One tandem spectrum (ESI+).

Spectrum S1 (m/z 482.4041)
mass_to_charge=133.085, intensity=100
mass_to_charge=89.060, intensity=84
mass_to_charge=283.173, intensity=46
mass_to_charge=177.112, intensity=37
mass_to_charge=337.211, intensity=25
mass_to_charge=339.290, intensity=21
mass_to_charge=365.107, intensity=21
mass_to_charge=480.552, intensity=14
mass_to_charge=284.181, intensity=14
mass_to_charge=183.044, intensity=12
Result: Likely formula C25H52O7 ([M+NH4]+, ion C25H56NO7+). A better scan would help confirm this. (p = 0.76). tR 7.9 min.
Chance of each structure for C25H52O7 [M+NH4]+: CCCCCCCCCCCCCOCCOCCOCCOCCOCCOCCO 22%; CCCCCCCCCCCC(C)OCCOCCOCCOCCOCCOCCO (in silico) 6%; other 72%

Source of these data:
Source given for the study: food metagenome
MS platform: maXis
Preparation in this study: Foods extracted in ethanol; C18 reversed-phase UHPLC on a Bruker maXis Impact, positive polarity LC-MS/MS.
Sample metadata: extract: ethanol; material: food; dose: 10x dilution; method: C18 RP-UHPLC, positive mode, maXis Impact
Data set: FOOD Project - Plate 1
Keywords: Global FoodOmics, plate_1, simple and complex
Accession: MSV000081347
